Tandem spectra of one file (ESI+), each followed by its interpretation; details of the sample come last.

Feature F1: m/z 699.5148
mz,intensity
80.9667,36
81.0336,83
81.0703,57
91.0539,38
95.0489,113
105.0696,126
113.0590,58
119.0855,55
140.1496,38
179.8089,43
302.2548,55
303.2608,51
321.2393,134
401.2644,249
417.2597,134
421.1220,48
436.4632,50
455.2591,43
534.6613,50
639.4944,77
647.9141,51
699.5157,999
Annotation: Ion formula probably C41H72NaO7+. A better scan would help confirm this. Eluted at 802 s.
Peak assignments: 81.0336 C5H5O+ | 81.0703 C6H9+ | 91.0539 C7H7+ | 95.0489 C6H7O+ | 105.0696 C8H9+ | 113.0590 C6H9O2+ | 119.0855 C9H11+ | 321.2393 C18H34NaO3+ | 401.2644 C23H38NaO4+ | 417.2597 C23H38NaO5+ | 639.4944 C39H68NaO5+ loss of C2H4O2 | 699.5157 C41H72NaO7+ precursor

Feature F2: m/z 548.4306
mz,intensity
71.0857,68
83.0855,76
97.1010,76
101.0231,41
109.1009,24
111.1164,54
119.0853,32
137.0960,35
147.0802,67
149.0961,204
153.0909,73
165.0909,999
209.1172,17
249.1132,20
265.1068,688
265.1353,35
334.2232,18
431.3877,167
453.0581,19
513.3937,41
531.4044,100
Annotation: Tentatively vitamin e succinate, Cc1c(C)c2c(c(C)c1OC(=O)CCC(=O)O)CCC(C)(CCCC(C)CCCC(C)CCCC(C)C)O2 or a related isomer (C33H54O5, [M+NH4]+). Eluted at 808 s.
Peak assignments: 71.0857 C5H11+ | 83.0855 C6H11+ | 97.1010 C7H13+ | 101.0231 C4H5O3+ | 111.1164 C8H15+ | 147.0802 C10H11O+ | 149.0961 C10H13O+ | 153.0909 C9H13O2+ | 165.0909 C10H13O2+ | 265.1068 C14H17O5+ | 431.3877 C29H51O2+ | 513.3937 C33H53O4+ loss of H2O + NH3 | 531.4044 C33H55O5+ loss of NH3
Candidates for C33H54O5 [M+NH4]+, with the chance of each: vitamin e succinate, Cc1c(C)c2c(c(C)c1OC(=O)CCC(=O)O)CCC(C)(CCCC(C)CCCC(C)CCCC(C)C)O2 50% | Cc1c(C)c(OC(=O)CCC(=O)O)c(C)c2c1CCC(C)(CCCC(C)CCCC(C)CCCC(C)C)O2 9% | COC(=O)CC(=O)Oc1c(C)c(C)c2c(c1C)CCC(C)(CCCC(C)CCCC(C)CCCC(C)C)O2 6% | CC(=O)OCC(=O)Oc1c(C)c(C)c2c(c1C)CCC(C)(CCCC(C)CCCC(C)CCCC(C)C)O2 6% | C=CC(O)OC(=O)Oc1c(C)c(C)c2c(c1C)CCC(C)(CCCC(C)CCCC(C)CCCC(C)C)O2 3% | something else 26%

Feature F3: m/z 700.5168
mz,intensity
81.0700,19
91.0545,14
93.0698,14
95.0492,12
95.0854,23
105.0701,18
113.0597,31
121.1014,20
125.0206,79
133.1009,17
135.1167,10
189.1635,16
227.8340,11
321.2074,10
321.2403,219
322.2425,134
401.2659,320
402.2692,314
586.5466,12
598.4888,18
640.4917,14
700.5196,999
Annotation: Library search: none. No confident formula. Low-mass fragments fit 113.0597 C6H9O2+, 105.0701 C8H9+, 95.0854 C7H11+, 81.0700 C6H9+. Eluted at 805 s.

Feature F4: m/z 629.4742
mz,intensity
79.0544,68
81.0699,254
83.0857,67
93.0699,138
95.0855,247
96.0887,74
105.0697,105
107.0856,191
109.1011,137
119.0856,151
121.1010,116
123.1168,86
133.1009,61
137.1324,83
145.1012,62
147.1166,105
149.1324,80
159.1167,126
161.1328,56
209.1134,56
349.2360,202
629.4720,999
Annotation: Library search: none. No confident formula. Low-mass fragments fit 161.1328 C12H17+, 159.1167 C12H15+, 149.1324 C11H17+, 147.1166 C11H15+, 145.1012 C11H13+, 137.1324 C10H17+, 119.0856 C9H11+, 109.1011 C8H13+, 107.0856 C8H11+, 105.0697 C8H9+, 95.0855 C7H11+, 93.0699 C7H9+, 83.0857 C6H11+, 81.0699 C6H9+, 79.0544 C6H7+. Eluted at 791 s.

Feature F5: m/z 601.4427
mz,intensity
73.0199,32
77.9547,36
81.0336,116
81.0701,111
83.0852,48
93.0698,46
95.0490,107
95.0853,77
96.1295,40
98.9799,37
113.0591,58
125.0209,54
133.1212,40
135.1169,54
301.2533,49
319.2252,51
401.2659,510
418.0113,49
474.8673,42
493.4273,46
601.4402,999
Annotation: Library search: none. No confident formula. Low-mass fragments fit 113.0591 C6H9O2+, 95.0853 C7H11+, 95.0490 C6H7O+, 93.0698 C7H9+, 83.0852 C6H11+, 81.0701 C6H9+, 81.0336 C5H5O+. Eluted at 809 s.

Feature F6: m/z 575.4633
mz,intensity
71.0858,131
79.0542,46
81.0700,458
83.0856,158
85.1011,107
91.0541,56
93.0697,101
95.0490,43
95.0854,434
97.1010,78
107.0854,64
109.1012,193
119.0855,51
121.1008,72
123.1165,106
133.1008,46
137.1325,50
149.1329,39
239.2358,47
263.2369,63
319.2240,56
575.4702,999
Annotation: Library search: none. Ranked ion formulas (unconfirmed): C31H63N2O7+ 0.41. Low-mass fragments fit 137.1325 C10H17+, 119.0855 C9H11+, 109.1012 C8H13+, 107.0854 C8H11+, 97.1010 C7H13+, 95.0854 C7H11+, 95.0490 C6H7O+, 93.0697 C7H9+, 91.0541 C7H7+, 85.1011 C6H13+, 83.0856 C6H11+, 81.0700 C6H9+, 79.0542 C6H7+, 71.0858 C5H11+. Eluted at 799 s.

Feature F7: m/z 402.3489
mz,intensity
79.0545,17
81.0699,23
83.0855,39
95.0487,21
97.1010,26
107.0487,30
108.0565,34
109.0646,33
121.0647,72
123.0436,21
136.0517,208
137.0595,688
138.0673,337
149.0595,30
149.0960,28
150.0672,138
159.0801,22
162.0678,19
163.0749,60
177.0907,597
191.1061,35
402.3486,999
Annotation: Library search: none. No confident formula. Low-mass fragments fit 121.0647 C8H9O+, 83.0855 C6H11+. Eluted at 801 s.

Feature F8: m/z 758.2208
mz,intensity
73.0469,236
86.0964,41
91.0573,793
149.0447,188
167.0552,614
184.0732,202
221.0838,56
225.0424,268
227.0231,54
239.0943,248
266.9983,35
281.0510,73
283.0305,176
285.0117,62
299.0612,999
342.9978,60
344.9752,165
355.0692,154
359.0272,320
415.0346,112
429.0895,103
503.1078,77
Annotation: Likely siloxane background ion. Eluted at 800 s.

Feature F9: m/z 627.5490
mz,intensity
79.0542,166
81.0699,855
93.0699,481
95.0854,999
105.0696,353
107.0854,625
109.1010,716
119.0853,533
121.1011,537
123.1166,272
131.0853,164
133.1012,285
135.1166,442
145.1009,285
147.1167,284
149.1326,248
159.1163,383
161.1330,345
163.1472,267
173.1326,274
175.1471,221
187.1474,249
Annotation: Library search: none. Ranked ion formulas (unconfirmed): C45H71O+ 0.57. Assuming C45H71O+: fragment formulas: 187.1474 C14H19+, 175.1471 C13H19+, 173.1326 C13H17+, 163.1472 C12H19+, 161.1330 C12H17+, 159.1163 C12H15+, 149.1326 C11H17+, 147.1167 C11H15+, 145.1009 C11H13+, 131.0853 C10H11+, 119.0853 C9H11+, 109.1010 C8H13+, 107.0854 C8H11+, 105.0696 C8H9+, 95.0854 C7H11+, 93.0699 C7H9+, 81.0699 C6H9+, 79.0542 C6H7+. Eluted at 790 s.

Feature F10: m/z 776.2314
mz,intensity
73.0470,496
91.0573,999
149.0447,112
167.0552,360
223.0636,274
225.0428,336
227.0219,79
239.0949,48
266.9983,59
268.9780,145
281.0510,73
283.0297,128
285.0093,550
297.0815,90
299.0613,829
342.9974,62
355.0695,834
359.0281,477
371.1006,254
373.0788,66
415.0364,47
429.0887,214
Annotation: Likely siloxane background ion. Eluted at 789 s.

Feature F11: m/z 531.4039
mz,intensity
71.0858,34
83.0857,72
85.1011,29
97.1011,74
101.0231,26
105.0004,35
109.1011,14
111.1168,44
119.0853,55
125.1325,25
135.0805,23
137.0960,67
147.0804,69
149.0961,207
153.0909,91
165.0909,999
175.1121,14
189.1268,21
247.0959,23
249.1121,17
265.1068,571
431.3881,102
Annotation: Tentatively Cc1c(C)c(OC(=O)CCC(=O)O)c(C)c2c1CCC(C)(CCCC(C)CCCC(C)CCCC(C)C)O2 or a related isomer (C33H54O5, [M+H]+). Class: Prenol lipids. Eluted at 808 s.
Peak assignments: 83.0857 C6H11+ | 97.1011 C7H13+ | 111.1168 C8H15+ | 119.0853 C9H11+ | 137.0960 C9H13O+ | 147.0804 C10H11O+ | 149.0961 C10H13O+ | 153.0909 C9H13O2+ | 165.0909 C10H13O2+ | 265.1068 C14H17O5+ | 431.3881 C29H51O2+
Candidates for C33H54O5 [M+H]+, with the chance of each: vitamin e succinate, Cc1c(C)c2c(c(C)c1OC(=O)CCC(=O)O)CCC(C)(CCCC(C)CCCC(C)CCCC(C)C)O2 30% | Cc1c(C)c(OC(=O)CCC(=O)O)c(C)c2c1CCC(C)(CCCC(C)CCCC(C)CCCC(C)C)O2 14% | C=CC(O)OC(=O)Oc1c(C)c(C)c2c(c1C)CCC(C)(CCCC(C)CCCC(C)CCCC(C)C)O2 8% | COC(=O)CC(=O)Oc1c(C)c(C)c2c(c1C)CCC(C)(CCCC(C)CCCC(C)CCCC(C)C)O2 7% | something else 41%

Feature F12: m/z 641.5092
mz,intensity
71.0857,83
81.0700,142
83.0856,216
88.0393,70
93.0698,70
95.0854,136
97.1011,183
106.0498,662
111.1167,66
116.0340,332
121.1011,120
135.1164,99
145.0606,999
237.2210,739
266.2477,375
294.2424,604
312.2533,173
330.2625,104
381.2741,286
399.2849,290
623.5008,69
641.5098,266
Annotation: Likely formula C36H68N2O7 ([M+H]+, ion C36H69N2O7+). Class: Carboxylic acids and derivatives. Eluted at 804 s.
Peak assignments: 71.0857 C5H11+ | 81.0700 C6H9+ | 83.0856 C6H11+ | 88.0393 C3H6NO2+ | 93.0698 C7H9+ | 95.0854 C7H11+ | 97.1011 C7H13+ | 106.0498 C3H8NO3+ | 111.1167 C8H15+ | 116.0340 C4H6NO3+ | 145.0606 C5H9N2O3+ | 237.2210 C16H29O+ | 266.2477 C17H32NO+ | 294.2424 C18H32NO2+ | 312.2533 C18H34NO3+ | 330.2625 C18H36NO4+ | 381.2741 C21H37N2O4+ | 399.2849 C21H39N2O5+ | 623.5008 C36H67N2O6+ loss of H2O | 641.5098 C36H69N2O7+ precursor
Candidates for C36H68N2O7 [M+H]+, with the chance of each: CC(C)CCCCCCCCCCCC(=O)OC(CCCCCCCCCCC(C)C)CC(=O)NCC(=O)NC(CO)C(=O)O 10% | Topostin D (D640), CCCCCCCCCCCCCC(CC(=O)NCC(=O)NC(CO)C(=O)O)OC(=O)CCCCCCCCCCCC(C)C 8% | something else 82%

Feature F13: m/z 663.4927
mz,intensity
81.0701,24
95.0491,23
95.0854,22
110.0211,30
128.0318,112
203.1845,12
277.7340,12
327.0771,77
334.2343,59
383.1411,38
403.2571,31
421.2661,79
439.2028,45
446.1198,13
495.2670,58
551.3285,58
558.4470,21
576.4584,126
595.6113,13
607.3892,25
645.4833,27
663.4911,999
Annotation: Tentatively CCCCCCCCCCCC(=O)OC(CCCCCCCCCC)CCCCCCCC(=O)NCC(=O)NC(CO)C(=O)O or a related isomer (C36H68N2O7, [M+Na]+). Class: Carboxylic acids and derivatives. This ion alone may not settle the call. Eluted at 804 s.
Peak assignments: 81.0701 C6H9+ | 95.0491 C6H7O+ | 95.0854 C7H11+ | 110.0211 C3H5NNaO2+ | 128.0318 C3H7NNaO3+ | 334.2343 C18H33NNaO3+ | 403.2571 C21H36N2NaO4+ | 421.2661 C21H38N2NaO5+ | 558.4470 C33H61NNaO4+ | 576.4584 C33H63NNaO5+ loss of C3H5NO2 | 663.4911 C36H68N2NaO7+ precursor

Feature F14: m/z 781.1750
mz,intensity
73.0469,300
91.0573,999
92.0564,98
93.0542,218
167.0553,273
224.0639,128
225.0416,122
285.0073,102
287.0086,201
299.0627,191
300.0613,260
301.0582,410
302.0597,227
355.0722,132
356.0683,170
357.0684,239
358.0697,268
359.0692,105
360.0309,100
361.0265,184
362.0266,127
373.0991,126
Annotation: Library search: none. No confident formula. Low-mass fragments fit 93.0542 C3H9O3+. Eluted at 789 s.

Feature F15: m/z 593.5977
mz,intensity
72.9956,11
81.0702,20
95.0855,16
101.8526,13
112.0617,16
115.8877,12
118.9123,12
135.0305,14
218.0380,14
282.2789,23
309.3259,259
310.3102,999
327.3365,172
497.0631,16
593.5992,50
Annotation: Tentatively CCCCCCCCCCCCCCCCCC(=O)NCCNC(=O)CCCCCCCCCCCCCCCCC or a related isomer (C38H76N2O2, [M+H]+). Eluted at 807 s.
Peak assignments: 309.3259 C20H41N2+ | 310.3102 C20H40NO+ | 327.3365 C20H43N2O+ | 593.5992 C38H77N2O2+ precursor
Candidates for C38H76N2O2 [M+H]+, with the chance of each: CCCCCCCCCCCCCCCCCC(=O)NCCNC(=O)CCCCCCCCCCCCCCCCC 43% | something else 57%

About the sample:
Listed for the study as a whole: Homo sapiens, Solanum lycopersicum
MS platform: Q Exactive
Study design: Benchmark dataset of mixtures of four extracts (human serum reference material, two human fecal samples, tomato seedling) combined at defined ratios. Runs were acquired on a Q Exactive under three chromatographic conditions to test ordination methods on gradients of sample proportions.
Material: mixture of extracts
Group: mixture percent fecal 1_fecal 2_tomato_serum: 40_20_20_20
Method: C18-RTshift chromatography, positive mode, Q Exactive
Extract: 70/30 methanol/water, SPE
Project: Gradient benchmark dataset for ordination methods (q-Orbitrap data only)
